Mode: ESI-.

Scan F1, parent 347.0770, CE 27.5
**dominant** 190.9978 218.9929 246.9879 319.0820 [C16H15O7-]
**intermediate** 163.0033 202.9977 218.0216 [C11H6O5-•] 246.0158 261.0403 [C13H9O6-] 347.0773 [precursor]
Best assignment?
Ion C17H15O8-, likely [M-H]- of C17H16O8; structure open. Estimated probability 0.80.

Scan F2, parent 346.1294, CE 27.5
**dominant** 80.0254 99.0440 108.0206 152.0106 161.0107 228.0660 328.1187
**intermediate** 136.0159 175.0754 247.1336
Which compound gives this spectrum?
Ion C18H20NO6-, likely [M-H]- of C18H21NO6; structure open.

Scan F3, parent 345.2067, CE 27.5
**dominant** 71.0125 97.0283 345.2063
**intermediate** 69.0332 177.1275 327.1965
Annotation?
The ion is C21H29O4-.

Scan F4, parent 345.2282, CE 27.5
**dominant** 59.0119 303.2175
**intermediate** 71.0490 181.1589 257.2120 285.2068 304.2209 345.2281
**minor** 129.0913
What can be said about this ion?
Losses from the precursor: C2H2O to 303.2175, C2H4O2 to 285.2068.

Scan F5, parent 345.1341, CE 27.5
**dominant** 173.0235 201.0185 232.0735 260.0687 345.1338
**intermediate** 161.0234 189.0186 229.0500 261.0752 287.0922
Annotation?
Ion C19H21O6-, likely [M-H]- of C19H22O6; structure open.

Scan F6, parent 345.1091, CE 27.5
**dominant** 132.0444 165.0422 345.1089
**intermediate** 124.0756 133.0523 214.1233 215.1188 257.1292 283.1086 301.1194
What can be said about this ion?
Losses from the precursor: CO2 to 301.1194. Fragments with one fitting formula: 165.0422 C6H5N4O2-, 133.0523 C6H5N4-.

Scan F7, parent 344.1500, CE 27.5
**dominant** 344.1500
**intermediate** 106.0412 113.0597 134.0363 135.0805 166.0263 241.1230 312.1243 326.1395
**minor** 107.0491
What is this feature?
Ion C19H22NO5-, likely [M-H]- of C19H23NO5; structure open.

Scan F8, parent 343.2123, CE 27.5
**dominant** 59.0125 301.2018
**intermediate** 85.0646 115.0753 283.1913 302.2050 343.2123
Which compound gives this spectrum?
Losses from the precursor: C2H2O to 301.2018, C2H4O2 to 283.1913.

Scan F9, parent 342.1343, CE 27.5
**dominant** 239.1074 [C16H15O2-] 315.1235 [C18H19O5-] 342.1362 [precursor]
**intermediate** 59.0124 143.0491 157.0652 [C11H9O-] 159.0804 198.0549 283.0979 [C17H15O4-] 310.1083 [C18H16NO4-]
Best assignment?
Tentative composition C19H20NO5-. Estimated probability 0.58.

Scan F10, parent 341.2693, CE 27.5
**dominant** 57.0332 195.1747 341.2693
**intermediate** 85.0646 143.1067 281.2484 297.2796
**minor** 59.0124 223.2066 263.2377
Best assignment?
Tentative composition C20H37O4-.

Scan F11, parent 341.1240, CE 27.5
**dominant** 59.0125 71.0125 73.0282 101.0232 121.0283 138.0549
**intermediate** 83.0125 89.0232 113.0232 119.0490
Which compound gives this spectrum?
Tentative composition C16H21O8-. The call may need more than this one scan.

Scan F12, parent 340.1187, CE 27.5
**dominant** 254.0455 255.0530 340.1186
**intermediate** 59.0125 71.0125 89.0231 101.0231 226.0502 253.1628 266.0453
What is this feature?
The ion is C19H18NO5-.

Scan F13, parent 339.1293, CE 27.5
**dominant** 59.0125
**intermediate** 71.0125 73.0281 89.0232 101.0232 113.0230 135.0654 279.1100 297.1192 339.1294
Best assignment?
The ion is C13H23O10-.

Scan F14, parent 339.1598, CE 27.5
**dominant** 225.0915 [C15H13O2-] 295.1703 [C20H23O2-] 339.1606 [precursor]
**intermediate** 59.0124 226.0949 237.0915 [C16H13O2-] 296.1735
**minor** 149.0235 149.0600 [C9H9O2-] 197.0269
Identity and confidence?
Likely COc1cc(CCc2ccccc2)c(C(=O)O)c(O)c1CC=C(C)C or a close isomer (C21H24O4, [M-H]-). Estimated probability 0.71.
Ranked candidates for C21H24O4 [M-H]-: 20% COc1cc(CCc2ccccc2)c(C(=O)O)c(O)c1CC=C(C)C; 80% none of these

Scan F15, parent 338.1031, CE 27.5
**dominant** 308.0561 [C17H10NO5-] 322.0717 [C18H12NO5-] 323.0793 338.1031 [precursor]
**intermediate** 280.0251 282.0405 [C15H8NO5-] 294.0771 [C17H12NO4-]
**minor** 306.0774 [C18H12NO4-] 309.0587 324.0823
Best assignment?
The ion is C19H16NO5-. Estimated probability 1.00.

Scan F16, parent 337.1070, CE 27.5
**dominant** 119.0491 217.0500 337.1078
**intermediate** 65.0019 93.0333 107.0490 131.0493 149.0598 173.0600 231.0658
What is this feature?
Formula candidates: C15H18ClN4O3-, score 0.16.

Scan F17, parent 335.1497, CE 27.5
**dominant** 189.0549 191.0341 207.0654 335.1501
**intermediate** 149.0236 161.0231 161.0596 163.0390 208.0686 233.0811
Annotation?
Ion C18H23O6-, likely [M-H]- of C18H24O6; structure open.

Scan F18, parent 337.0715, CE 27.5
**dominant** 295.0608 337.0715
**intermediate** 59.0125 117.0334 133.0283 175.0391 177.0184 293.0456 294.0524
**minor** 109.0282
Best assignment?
Ion C19H13O6-, likely [M-H]- of C19H14O6; structure open.

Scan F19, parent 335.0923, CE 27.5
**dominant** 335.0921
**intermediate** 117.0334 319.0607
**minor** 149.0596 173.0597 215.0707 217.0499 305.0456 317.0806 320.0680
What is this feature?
The ion is C20H15O5-.

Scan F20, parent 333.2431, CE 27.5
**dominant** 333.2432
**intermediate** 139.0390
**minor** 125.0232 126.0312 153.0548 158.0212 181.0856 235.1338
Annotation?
Ion C21H33O3-, likely [M-H]- of C21H34O3; structure open.

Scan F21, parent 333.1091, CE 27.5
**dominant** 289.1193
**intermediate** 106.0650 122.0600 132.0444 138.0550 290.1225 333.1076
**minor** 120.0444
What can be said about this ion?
Losses from the precursor: CO2 to 289.1193. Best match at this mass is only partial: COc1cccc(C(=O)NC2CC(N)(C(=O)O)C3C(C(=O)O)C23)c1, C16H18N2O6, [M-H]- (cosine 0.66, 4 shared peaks).

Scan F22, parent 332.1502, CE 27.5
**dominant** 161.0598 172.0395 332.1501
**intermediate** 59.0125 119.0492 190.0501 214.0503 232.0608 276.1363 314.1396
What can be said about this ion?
Ion C18H22NO5-, likely [M-H]- of C18H23NO5; structure open.

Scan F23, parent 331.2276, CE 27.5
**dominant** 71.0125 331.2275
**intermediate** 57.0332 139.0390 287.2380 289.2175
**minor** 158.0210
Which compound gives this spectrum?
Ion C21H31O3-, likely [M-H]- of C21H32O3; structure open.

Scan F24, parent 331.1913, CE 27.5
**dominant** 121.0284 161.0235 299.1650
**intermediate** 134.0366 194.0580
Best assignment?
The ion is C20H27O4-.

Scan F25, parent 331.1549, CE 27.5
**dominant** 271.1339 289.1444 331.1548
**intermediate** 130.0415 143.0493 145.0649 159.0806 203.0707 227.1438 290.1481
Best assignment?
Losses from the precursor: C2H2O to 289.1444, C2H4O2 to 271.1339. Formula candidates: C19H23O5-, score 0.84. Top candidate: [M-H]- of C19H24O5. If C19H23O5-: fragment formulas: 289.1444 C17H21O4-, 271.1339 C17H19O3-, 227.1438 C16H19O-, 203.0707 C12H11O3-.

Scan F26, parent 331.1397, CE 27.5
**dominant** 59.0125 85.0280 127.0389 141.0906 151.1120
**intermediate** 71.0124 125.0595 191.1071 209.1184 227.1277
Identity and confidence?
Ion C15H23O8-, likely [M-H]- of C15H24O8; structure open.

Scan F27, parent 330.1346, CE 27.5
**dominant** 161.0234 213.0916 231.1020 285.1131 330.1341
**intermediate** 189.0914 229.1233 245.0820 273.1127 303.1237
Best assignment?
Losses from the precursor: HCN to 303.1237, CH3NO to 285.1131.

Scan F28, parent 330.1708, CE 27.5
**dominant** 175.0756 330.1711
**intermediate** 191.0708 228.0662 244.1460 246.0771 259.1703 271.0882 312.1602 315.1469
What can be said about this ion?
Ion C19H24NO4-, likely [M-H]- of C19H25NO4; structure open.

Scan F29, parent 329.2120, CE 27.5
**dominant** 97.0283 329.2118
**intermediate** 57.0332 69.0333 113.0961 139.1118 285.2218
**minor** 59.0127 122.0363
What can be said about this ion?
Ion C21H29O3-, likely [M-H]- of C21H30O3; structure open.

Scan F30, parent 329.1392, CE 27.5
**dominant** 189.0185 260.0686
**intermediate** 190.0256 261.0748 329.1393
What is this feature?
Ion C19H21O5-, likely [M-H]- of C19H22O5; structure open.

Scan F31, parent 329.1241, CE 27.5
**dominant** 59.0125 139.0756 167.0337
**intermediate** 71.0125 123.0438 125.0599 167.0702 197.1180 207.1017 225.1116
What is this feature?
The ion is C15H21O8-.

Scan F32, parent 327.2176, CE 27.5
**dominant** 197.1177 [C11H17O3-] 327.2175 [precursor]
**intermediate** 111.0804 169.1225 199.1334 [C11H19O3-] 211.1336 [C12H19O3-]
**minor** 59.0125 171.1017 291.1971 [C18H27O3-] 309.2074 [C18H29O4-]
What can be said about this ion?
Ion C18H31O5-, likely [M-H]- of C18H32O5; structure open. Likely class: Fatty Acyls. Estimated probability 1.00.

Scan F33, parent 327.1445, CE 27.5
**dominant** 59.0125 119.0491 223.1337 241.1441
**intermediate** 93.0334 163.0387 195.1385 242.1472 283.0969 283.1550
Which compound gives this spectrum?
Losses from the precursor: CO2 to 283.1550, C3H2O3 to 241.1441.

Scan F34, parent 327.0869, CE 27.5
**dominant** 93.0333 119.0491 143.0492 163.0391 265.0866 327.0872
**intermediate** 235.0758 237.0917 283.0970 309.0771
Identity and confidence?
Losses from the precursor: H2O to 309.0771, CO2 to 283.0970.

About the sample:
Organism listed for the study: Citrus trifoliata
MS platform: Q Exactive
Project: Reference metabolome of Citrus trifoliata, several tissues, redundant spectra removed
